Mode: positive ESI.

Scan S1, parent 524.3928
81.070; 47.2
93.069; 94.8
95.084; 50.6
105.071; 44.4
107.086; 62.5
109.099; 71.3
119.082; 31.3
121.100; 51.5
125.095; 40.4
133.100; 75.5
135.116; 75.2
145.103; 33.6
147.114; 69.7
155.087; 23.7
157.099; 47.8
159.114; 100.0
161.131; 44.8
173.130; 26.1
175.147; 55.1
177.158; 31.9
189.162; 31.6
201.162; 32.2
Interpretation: Best ion formula, uncertain: C30H54NO6+. Another ion of the same compound would help confirm this. Retention 6.7 min.

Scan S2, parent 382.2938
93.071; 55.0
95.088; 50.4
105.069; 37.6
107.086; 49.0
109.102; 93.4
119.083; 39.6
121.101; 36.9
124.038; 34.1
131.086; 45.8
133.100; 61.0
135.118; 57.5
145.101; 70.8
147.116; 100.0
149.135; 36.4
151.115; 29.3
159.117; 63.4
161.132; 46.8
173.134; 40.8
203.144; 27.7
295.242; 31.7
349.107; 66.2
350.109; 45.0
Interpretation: C22H40NO4+; most likely C22H36O4 as [M+NH4]+. No structure assigned. Retention 5.7 min.

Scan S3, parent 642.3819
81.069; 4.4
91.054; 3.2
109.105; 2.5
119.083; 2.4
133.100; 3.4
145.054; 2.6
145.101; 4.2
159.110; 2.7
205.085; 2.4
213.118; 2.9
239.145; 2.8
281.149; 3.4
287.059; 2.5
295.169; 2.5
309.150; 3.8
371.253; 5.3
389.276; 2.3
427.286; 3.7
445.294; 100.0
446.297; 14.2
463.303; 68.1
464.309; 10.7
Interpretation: C33H56NO11+; most likely C33H52O11 as [M+NH4]+. No structure assigned. Confidence 0.82. Retention 5.1 min.
Peak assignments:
- m/z 81.069 C6H9+
- m/z 145.101 C11H13+
- m/z 445.294 C27H41O5+ loss of C6H15NO6
- m/z 463.303 C27H43O6+ loss of C6H13NO5

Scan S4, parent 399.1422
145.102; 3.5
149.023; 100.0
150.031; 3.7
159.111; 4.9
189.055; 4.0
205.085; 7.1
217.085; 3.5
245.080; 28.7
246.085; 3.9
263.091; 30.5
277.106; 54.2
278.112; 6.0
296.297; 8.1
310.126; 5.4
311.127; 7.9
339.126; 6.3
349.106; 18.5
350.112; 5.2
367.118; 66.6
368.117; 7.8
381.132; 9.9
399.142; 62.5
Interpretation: C22H23O7+; most likely C22H22O7 as [M+H]+. No structure assigned. Confidence 0.81. Retention 6.0 min.
Peak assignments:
- m/z 149.023 C8H5O3+
- m/z 205.085 C12H13O3+ loss of C10H10O4
- m/z 245.080 C14H13O4+ loss of C8H10O3
- m/z 263.091 C14H15O5+ loss of C8H8O2
- m/z 277.106 C15H17O5+ loss of C7H6O2
- m/z 311.127 C19H19O4+ loss of C3H4O3
- m/z 349.106 C21H17O5+ loss of CH6O2
- m/z 367.118 C21H19O6+ loss of CH4O
- m/z 381.132 C22H21O6+ loss of H2O
- m/z 399.142 C22H23O7+ (precursor)

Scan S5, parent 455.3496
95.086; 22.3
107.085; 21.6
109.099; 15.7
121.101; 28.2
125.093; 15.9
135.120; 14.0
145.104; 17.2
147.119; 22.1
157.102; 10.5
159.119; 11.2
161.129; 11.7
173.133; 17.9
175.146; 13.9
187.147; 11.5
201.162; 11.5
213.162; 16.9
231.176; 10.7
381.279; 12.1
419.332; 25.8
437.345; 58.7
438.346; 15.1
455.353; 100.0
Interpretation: Composition C30H47O3+; not identified further. Retention 5.7 min.

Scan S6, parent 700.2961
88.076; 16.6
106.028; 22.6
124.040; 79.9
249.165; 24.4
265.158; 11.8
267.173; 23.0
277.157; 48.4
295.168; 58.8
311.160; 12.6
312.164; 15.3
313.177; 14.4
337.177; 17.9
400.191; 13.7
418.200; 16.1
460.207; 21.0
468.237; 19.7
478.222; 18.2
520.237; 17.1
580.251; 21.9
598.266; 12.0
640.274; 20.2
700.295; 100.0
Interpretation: Best ion formula, uncertain: C36H46NO13+. Confidence 0.82. Retention 5.0 min.
Peak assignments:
- m/z 88.076 C4H10NO+
- m/z 106.028 C6H4NO+
- m/z 124.040 C6H6NO2+
- m/z 249.165 C19H21+
- m/z 265.158 C19H21O+
- m/z 267.173 C19H23O+
- m/z 277.157 C20H21O+
- m/z 295.168 C20H23O2+
- m/z 312.164 C12H26NO8+
- m/z 313.177 C20H25O3+
- m/z 400.191 C26H26NO3+
- m/z 418.200 C26H28NO4+
- m/z 460.207 C25H32O8+•
- m/z 468.237 C27H34NO6+
- m/z 478.222 C28H32NO6+
- m/z 598.266 C32H40NO10+ loss of C4H6O3
- m/z 640.274 C34H42NO11+ loss of C2H4O2
- m/z 700.295 C36H46NO13+ (precursor)

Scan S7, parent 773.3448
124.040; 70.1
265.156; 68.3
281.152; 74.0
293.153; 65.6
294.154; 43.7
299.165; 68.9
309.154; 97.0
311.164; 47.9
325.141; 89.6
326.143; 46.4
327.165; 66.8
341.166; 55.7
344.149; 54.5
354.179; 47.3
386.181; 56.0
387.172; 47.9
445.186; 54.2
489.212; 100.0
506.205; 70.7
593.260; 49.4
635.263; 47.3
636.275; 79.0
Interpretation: Best ion formula, uncertain: C39H53N2O14+. Confidence 0.58. Retention 5.3 min.
Ranked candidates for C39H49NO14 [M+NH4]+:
- CCC(C)C(=O)OC1C(=O)C23COC(C)(C(OC(C)=O)C4(OC(C)=O)CC(C)C(OC(=O)c5cccnc5)C4C2OC(C)=O)C3C2C1CC2(C)OC(C)=O 20%
- something else 80%
Peak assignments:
- m/z 124.040 C6H6NO2+
- m/z 265.156 C14H21N2O3+
- m/z 293.153 C20H21O2+
- m/z 294.154 C12H24NO7+
- m/z 299.165 C19H23O3+
- m/z 309.154 C13H25O8+
- m/z 311.164 C20H23O3+
- m/z 326.143 C12H24NO9+
- m/z 327.165 C13H27O9+
- m/z 341.166 C23H21N2O+
- m/z 344.149 C19H22NO5+
- m/z 354.179 C17H26N2O6+•
- m/z 386.181 C18H28NO8+
- m/z 445.186 C24H29O8+
- m/z 489.212 C26H33O9+
- m/z 636.275 C32H44O13+•

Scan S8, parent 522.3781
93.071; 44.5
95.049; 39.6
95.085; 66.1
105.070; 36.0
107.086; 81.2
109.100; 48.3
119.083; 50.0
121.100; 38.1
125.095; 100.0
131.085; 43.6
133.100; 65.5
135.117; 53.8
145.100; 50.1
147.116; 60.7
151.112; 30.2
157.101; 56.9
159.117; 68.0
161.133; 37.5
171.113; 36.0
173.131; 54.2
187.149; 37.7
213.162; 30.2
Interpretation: C30H52NO6+; most likely C30H48O6 as [M+NH4]+. No structure assigned. Confidence 0.72. Retention 7.0 min.
Peak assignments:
- m/z 93.071 C7H9+
- m/z 95.049 C6H7O+
- m/z 95.085 C7H11+
- m/z 105.070 C8H9+
- m/z 107.086 C8H11+
- m/z 109.100 C8H13+
- m/z 125.095 C8H13O+
- m/z 131.085 C10H11+
- m/z 135.117 C10H15+
- m/z 145.100 C11H13+
- m/z 147.116 C11H15+
- m/z 151.112 C10H15O+
- m/z 157.101 C12H13+
- m/z 159.117 C12H15+
- m/z 161.133 C12H17+
- m/z 173.131 C13H17+
- m/z 187.149 C14H19+

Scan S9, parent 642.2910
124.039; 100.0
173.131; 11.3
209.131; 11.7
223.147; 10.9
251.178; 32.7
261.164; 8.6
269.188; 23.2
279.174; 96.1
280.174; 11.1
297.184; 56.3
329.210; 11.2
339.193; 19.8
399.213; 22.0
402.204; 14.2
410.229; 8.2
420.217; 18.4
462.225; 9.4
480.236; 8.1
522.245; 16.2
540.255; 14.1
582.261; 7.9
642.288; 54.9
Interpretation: [M+H]+ of C34H43NO11; a weak lead is C=C1C(OC(C)=O)CC(OC(=O)c2cccnc2)C(C)(C)C=CC(C)C(=O)C2(OC(C)=O)CC(C)C(OC(C)=O)C2C1OC(C)=O or something close to it. Class: Prenol lipids. Confidence 0.51. Retention 5.8 min.
Ranked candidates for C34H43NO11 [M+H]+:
- C=C1C(OC(C)=O)CC(OC(=O)c2cccnc2)C(C)(C)C=CC(C)C(=O)C2(OC(C)=O)CC(C)C(OC(C)=O)C2C1OC(C)=O 27%
- C=C1CC(OC(C)=O)C(OC(=O)c2cccnc2)C(C)(C)C=CC(C)C(=O)C2(OC(C)=O)CC(C)C(OC(C)=O)C2C1OC(C)=O 7%
- something else 66%
Peak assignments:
- m/z 124.039 C6H6NO2+
- m/z 173.131 C13H17+
- m/z 209.131 C16H17+
- m/z 223.147 C17H19+
- m/z 251.178 C19H23+
- m/z 261.164 C20H21+
- m/z 269.188 C19H25O+
- m/z 279.174 C20H23O+
- m/z 297.184 C20H25O2+
- m/z 329.210 C21H29O3+
- m/z 339.193 C22H27O3+
- m/z 399.213 C31H27+
- m/z 402.204 C26H28NO3+
- m/z 420.217 C26H30NO4+
- m/z 462.225 C28H32NO5+ loss of C6H12O6
- m/z 480.236 C28H34NO6+ loss of C6H10O5
- m/z 642.288 C34H44NO11+ (precursor)

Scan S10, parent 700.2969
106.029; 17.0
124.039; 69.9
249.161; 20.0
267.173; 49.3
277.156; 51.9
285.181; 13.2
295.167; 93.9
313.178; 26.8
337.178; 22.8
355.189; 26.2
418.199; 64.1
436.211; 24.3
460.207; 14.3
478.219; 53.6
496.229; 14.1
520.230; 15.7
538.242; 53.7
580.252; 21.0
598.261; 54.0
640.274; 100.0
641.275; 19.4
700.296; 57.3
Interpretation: [M+H]+ of C36H45NO13; probably Jatrophane 1, C=C1C(OC(C)=O)CC(OC(=O)c2cccnc2)C(C)(C)C=CC(C)C(=O)C2(OC(C)=O)CC(C)(OC(C)=O)C(OC(C)=O)C2C1OC(C)=O or a near isomer. Confidence 0.79. Retention 5.8 min.
Ranked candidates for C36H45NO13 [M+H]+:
- Jatrophane 1, C=C1C(OC(C)=O)CC(OC(=O)c2cccnc2)C(C)(C)C=CC(C)C(=O)C2(OC(C)=O)CC(C)(OC(C)=O)C(OC(C)=O)C2C1OC(C)=O 10%
- something else 90%
Peak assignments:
- m/z 106.029 C6H4NO+
- m/z 124.039 C6H6NO2+
- m/z 267.173 C19H23O+
- m/z 295.167 C20H23O2+
- m/z 313.178 C20H25O3+
- m/z 337.178 C22H25O3+
- m/z 355.189 C22H27O4+
- m/z 418.199 C26H28NO4+
- m/z 436.211 C26H30NO5+
- m/z 460.207 C25H32O8+•
- m/z 538.242 C30H36NO8+ loss of C6H10O5
- m/z 580.252 C32H38NO9+ loss of C4H8O4
- m/z 640.274 C34H42NO11+ loss of C2H4O2
- m/z 700.296 C36H46NO13+ (precursor)

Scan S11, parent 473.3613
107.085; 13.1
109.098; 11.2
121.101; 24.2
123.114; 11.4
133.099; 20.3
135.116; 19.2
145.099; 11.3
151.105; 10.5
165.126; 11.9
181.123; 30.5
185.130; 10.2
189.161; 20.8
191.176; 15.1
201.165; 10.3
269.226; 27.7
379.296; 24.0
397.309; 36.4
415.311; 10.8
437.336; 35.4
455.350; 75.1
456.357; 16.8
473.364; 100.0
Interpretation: Best ion formula, uncertain: C30H49O4+. This scan alone may not settle the call. Confidence 0.82. Retention 5.7 min.
Ranked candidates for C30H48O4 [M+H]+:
- Triptotriterpenic acid A, CC1(C(=O)O)CC(O)C2(C)CCC3(C)C(=CCC4C5(C)CCC(O)C(C)(C)C5CCC43C)C2C1 11%
- something else 89%
Peak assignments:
- m/z 107.085 C8H11+
- m/z 121.101 C9H13+
- m/z 135.116 C10H15+
- m/z 181.123 C11H17O2+
- m/z 269.226 C20H29+
- m/z 397.309 C27H41O2+ loss of C3H8O2
- m/z 455.350 C30H47O3+ loss of H2O
- m/z 473.364 C30H49O4+ (precursor)

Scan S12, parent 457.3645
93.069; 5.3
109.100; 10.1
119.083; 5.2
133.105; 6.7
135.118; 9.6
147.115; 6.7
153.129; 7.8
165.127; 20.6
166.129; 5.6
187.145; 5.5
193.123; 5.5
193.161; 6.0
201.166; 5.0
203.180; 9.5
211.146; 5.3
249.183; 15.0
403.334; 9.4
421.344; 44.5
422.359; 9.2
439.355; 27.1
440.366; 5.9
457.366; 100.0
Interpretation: C30H49O3+; most likely C30H48O3 as [M+H]+. No structure assigned. Confidence 0.83. Retention 5.5 min.
Peak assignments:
- m/z 109.100 C8H13+
- m/z 135.118 C10H15+
- m/z 165.127 C11H17O+
- m/z 193.123 C12H17O2+
- m/z 203.180 C15H23+
- m/z 403.334 C30H43+ loss of 3 H2O
- m/z 421.344 C30H45O+ loss of 2 H2O
- m/z 439.355 C30H47O2+ loss of H2O
- m/z 440.366 C30H48O2+•
- m/z 457.366 C30H49O3+ (precursor)

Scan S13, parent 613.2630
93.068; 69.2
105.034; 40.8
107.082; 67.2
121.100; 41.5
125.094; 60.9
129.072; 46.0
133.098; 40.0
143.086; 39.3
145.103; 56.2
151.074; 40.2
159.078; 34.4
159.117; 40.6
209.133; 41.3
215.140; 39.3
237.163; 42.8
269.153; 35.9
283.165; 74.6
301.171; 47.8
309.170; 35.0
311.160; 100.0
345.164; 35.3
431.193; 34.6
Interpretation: Best ion formula, uncertain: C33H41O11+. This scan alone may not settle the call. Much of the strong signal is not assigned to this ion. Retention 5.4 min.

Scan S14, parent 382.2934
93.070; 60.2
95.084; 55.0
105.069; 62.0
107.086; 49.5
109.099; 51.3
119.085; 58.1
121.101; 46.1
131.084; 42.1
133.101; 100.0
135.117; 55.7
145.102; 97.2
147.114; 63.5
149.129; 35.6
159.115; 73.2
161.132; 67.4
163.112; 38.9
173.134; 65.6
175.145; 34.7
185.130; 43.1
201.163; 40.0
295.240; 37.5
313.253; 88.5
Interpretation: Best ion formula, uncertain: C22H40NO4+. This scan alone may not settle the call. Retention 5.1 min.

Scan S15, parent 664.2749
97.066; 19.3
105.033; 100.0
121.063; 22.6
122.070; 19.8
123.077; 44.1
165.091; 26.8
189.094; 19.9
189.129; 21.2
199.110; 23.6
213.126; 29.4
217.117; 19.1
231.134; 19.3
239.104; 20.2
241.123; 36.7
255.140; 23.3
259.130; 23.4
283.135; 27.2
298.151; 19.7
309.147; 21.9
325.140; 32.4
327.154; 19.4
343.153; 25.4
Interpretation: Small ions: 97.066 C6H9O+. Formula: undetermined. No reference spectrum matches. Retention 6.0 min.

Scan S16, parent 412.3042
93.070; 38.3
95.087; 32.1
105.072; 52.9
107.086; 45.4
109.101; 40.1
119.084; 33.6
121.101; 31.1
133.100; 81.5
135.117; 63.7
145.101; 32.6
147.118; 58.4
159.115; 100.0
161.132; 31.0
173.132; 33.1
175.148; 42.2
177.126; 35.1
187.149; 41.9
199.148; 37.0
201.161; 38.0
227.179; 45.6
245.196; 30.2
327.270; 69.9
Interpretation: Best ion formula, uncertain: C23H42NO5+. Retention 5.6 min.

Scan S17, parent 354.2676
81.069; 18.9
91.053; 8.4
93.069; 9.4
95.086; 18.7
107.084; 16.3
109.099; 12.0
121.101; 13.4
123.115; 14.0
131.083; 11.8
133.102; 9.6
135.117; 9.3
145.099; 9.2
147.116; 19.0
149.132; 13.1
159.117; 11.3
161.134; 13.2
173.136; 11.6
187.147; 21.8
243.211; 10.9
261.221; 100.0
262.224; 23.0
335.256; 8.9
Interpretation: Small ions: 135.117 C10H15+, 133.102 C10H13+, 121.101 C9H13+, 95.086 C7H11+. Formula: undetermined. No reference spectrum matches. Retention 5.4 min.

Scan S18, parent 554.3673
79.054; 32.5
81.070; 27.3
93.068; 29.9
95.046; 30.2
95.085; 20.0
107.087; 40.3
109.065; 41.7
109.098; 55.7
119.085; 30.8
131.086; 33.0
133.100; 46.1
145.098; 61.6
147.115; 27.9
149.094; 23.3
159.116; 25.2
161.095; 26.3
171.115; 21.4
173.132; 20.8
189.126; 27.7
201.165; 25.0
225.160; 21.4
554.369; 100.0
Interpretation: Best ion formula, uncertain: C30H52NO8+. Another ion of the same compound would help confirm this. Retention 5.8 min.

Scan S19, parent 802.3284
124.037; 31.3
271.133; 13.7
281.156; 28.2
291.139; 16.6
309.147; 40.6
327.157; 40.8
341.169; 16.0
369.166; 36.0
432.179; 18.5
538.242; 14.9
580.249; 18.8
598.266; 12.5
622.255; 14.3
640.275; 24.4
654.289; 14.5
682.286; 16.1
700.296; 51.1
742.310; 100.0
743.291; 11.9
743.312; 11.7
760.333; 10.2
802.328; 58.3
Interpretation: C40H52NO16+; most likely C40H51NO16 as [M+H]+. No structure assigned. Confidence 0.82. Retention 6.0 min.
Peak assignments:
- m/z 271.133 C17H19O3+
- m/z 291.139 C20H19O2+
- m/z 309.147 C20H21O3+
- m/z 327.157 C20H23O4+
- m/z 369.166 C29H21+
- m/z 432.179 C26H26NO5+
- m/z 538.242 C30H36NO8+
- m/z 580.249 C29H40O12+•
- m/z 598.266 C32H40NO10+
- m/z 622.255 C38H38O8+•
- m/z 640.275 C34H42NO11+ loss of C6H10O5
- m/z 654.289 C35H44NO11+ loss of C5H8O5
- m/z 682.286 C36H44NO12+ loss of C4H8O4
- m/z 700.296 C36H46NO13+ loss of C4H6O3
- m/z 742.310 C38H48NO14+ loss of C2H4O2
- m/z 743.291 C38H47O15+ loss of C2H5NO
- m/z 760.333 C39H52O15+•
- m/z 802.328 C40H52NO16+ (precursor)

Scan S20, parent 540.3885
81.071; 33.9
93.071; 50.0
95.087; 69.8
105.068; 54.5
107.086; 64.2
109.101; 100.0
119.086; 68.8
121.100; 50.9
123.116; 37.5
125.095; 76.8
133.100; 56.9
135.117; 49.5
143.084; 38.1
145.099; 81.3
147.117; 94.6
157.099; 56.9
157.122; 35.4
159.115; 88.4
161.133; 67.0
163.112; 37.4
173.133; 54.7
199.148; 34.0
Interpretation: C30H54NO7+; most likely C30H50O7 as [M+NH4]+. No structure assigned. Confidence 0.89. Retention 5.5 min.
Peak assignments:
- m/z 107.086 C8H11+
- m/z 109.101 C8H13+
- m/z 119.086 C9H11+
- m/z 123.116 C9H15+
- m/z 125.095 C8H13O+
- m/z 133.100 C10H13+
- m/z 135.117 C10H15+
- m/z 147.117 C11H15+
- m/z 157.122 C9H17O2+
- m/z 161.133 C12H17+
- m/z 163.112 C11H15O+
- m/z 173.133 C13H17+
- m/z 199.148 C15H19+

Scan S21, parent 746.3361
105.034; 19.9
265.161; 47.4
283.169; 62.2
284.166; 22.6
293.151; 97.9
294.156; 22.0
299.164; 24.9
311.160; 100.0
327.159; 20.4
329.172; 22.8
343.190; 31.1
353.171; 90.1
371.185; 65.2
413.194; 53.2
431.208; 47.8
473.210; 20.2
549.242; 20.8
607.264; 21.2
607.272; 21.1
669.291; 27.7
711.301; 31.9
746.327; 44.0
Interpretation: Composition C38H52NO14+; not identified further. Confidence 0.99. Retention 6.6 min.
Peak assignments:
- m/z 105.034 C7H5O+
- m/z 265.161 C19H21O+
- m/z 283.169 C19H23O2+
- m/z 284.166 C18H22NO2+
- m/z 299.164 C19H23O3+
- m/z 327.159 C20H23O4+
- m/z 343.190 C21H27O4+
- m/z 371.185 C22H27O5+
- m/z 413.194 C24H29O6+
- m/z 431.208 C24H31O7+
- m/z 549.242 C24H39NO13+•
- m/z 607.264 C30H41NO12+•
- m/z 607.272 C31H43O12+ loss of C7H9NO2
- m/z 669.291 C36H45O12+ loss of C2H7NO2
- m/z 711.301 C38H47O13+ loss of H2O + NH3

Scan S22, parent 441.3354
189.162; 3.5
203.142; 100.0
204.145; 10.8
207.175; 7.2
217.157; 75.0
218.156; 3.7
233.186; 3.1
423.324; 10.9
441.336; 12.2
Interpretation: C29H45O3+; most likely C29H44O3 as [M+H]+. No structure assigned. Class: Prenol lipids. Confidence 0.74. Retention 5.6 min.
Ranked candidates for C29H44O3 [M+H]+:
- CC1(C)CCC2=C(C1)C1=CCC3C4(C)CCC(O)C(C)(CO)C4CCC3(C)C1(C)CC2=O (in silico) 11%
- CC1(C)CCC2=C(C1)C1(C)CCC3C(C)(CCC4C(C)(C)C(O)C(O)CC34C)C1=CC2=O 4%
- something else 85%
Peak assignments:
- m/z 203.142 C14H19O+
- m/z 207.175 C14H23O+
- m/z 217.157 C15H21O+
- m/z 423.324 C29H43O2+ loss of H2O
- m/z 441.336 C29H45O3+ (precursor)

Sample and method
Species: Euphorbia cyparissias
Acquired on: Maxis II q-TOF
Preparation in this study: Plant extracts analysed on a Maxis II q-TOF with MS2 acquisition; solvent blanks and pooled QC injections interspersed.
Title: Various plant parts
Repository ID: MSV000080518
